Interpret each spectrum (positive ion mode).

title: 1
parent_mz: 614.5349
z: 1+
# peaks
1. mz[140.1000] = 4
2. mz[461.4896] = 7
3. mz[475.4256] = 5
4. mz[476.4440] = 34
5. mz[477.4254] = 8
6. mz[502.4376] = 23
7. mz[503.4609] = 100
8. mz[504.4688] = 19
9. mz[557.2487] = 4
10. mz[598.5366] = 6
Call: Reads as inorganic or metal-containing ion. A better scan would help confirm this. Retention time: 1164 s.

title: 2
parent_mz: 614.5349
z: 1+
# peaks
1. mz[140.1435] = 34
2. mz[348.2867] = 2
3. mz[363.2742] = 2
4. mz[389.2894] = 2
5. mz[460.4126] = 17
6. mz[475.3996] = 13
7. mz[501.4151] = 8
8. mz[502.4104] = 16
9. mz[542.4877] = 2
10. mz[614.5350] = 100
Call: Reads as inorganic or metal-containing ion. A better scan would help confirm this. Retention time: 1166 s.

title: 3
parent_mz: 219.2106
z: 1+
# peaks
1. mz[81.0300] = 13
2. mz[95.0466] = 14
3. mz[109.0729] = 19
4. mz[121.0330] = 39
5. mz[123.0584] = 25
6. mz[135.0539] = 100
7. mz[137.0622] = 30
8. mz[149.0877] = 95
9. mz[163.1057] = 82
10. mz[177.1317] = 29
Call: The ion is C16H27+. A better scan would help confirm this. Much of the strong signal is not assigned to this ion. Retention time: 1172 s.

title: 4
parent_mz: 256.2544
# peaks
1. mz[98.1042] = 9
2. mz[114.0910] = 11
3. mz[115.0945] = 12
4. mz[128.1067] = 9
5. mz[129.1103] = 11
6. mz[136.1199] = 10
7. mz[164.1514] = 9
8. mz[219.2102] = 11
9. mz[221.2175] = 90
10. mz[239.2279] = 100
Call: Neutral losses: NH3 to 239.2279, H2O + NH3 to 221.2175. Formula: undetermined. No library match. Retention time: 1175 s.

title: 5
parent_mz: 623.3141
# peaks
1. mz[203.0523] = 7 [C6H12NaO6+]
2. mz[265.0083] = 15 [C6H11NaO8P+]
3. mz[283.0189] = 42 [C6H13NaO9P+]
4. mz[341.3047] = 25 [C21H41O3+]
5. mz[357.0562] = 3 [C9H19NaO11P+]
6. mz[381.2973] = 4 [C21H42NaO4+]
7. mz[443.2527] = 45 [C21H41NaO6P+]
8. mz[461.2632] = 13 [C21H43NaO7P+]
9. mz[605.3068] = 6 [C27H51NaO11P+]
10. mz[623.3162] = 100 [C27H53NaO12P+ (precursor)]
Call: Likely the lipid LPI 18:0 (C27H53O12P, [M+Na]+). Retention time: 1182 s.

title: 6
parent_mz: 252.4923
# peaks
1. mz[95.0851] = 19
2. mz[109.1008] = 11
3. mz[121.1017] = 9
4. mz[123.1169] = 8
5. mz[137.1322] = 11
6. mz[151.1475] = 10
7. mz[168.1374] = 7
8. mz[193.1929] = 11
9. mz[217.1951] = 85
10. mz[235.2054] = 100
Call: Formula: undetermined. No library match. Retention time: 1198 s.

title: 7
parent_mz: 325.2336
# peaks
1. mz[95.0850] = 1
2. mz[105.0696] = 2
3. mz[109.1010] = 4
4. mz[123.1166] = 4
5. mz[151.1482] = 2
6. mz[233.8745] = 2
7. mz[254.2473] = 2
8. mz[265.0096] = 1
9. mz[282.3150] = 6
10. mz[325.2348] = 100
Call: Small ions: 123.1166 C9H15+, 109.1010 C8H13+, 105.0696 C8H9+, 95.0850 C7H11+. Formula: undetermined. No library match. Retention time: 1213 s.

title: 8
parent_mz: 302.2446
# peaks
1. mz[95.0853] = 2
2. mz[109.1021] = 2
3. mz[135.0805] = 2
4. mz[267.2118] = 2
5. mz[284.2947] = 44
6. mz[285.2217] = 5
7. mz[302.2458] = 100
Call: The ion is C18H33NNaO+. Another ion of the same compound would help confirm this. Retention time: 1224 s.

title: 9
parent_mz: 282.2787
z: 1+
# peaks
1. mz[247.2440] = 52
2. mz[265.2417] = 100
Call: Best ion formula, uncertain: C18H36NO+. Retention time: 1229 s.

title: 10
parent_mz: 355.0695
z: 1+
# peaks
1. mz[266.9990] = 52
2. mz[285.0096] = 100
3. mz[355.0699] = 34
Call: Reads as siloxane background ion. Retention time: 1230 s.

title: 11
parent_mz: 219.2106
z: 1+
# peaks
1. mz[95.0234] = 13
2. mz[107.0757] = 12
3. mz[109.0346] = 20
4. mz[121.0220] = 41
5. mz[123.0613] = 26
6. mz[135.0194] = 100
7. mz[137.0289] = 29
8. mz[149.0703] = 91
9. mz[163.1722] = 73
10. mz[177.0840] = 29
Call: The ion is C16H27+. A better scan would help confirm this. Much of the strong signal is not assigned to this ion. Retention time: 1238 s.

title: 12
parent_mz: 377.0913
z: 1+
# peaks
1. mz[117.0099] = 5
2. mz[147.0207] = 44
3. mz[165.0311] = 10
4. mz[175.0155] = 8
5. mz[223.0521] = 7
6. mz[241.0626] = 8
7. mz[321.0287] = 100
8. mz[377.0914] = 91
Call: Reads as metal adduct ion. Retention time: 1242 s.

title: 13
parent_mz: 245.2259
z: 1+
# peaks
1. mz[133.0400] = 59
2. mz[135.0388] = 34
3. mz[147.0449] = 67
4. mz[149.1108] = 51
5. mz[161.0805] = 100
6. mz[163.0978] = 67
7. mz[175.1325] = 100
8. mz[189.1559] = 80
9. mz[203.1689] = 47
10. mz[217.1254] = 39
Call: Best ion formula, uncertain: C18H29+. Another ion of the same compound would help confirm this. Much of the strong signal is not assigned to this ion. Retention time: 1281 s.

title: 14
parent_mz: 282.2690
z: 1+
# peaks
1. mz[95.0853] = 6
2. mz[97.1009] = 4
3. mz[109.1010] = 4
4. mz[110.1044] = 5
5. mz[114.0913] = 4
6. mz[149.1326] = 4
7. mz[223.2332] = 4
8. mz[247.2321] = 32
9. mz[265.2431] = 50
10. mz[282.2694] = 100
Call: Neutral losses: NH3 to 265.2431, H2O + NH3 to 247.2321. Formula: undetermined. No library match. Retention time: 1286 s.

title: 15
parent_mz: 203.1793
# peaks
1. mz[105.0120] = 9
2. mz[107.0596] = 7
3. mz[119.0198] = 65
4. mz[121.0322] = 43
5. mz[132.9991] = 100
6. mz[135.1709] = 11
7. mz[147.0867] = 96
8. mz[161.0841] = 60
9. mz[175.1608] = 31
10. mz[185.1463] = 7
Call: The ion is C15H23+. A better scan would help confirm this. Much of the strong signal is not assigned to this ion. Retention time: 1292 s.

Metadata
Organism: Homo sapiens
Acquired on: LTQ Orbitrap Velos
Method: lipidomics, positive mode
Material: Calu-3 2B4 cells
Time: 7 hours
Treatment: MERS-CoV expressing RFP infection
Study: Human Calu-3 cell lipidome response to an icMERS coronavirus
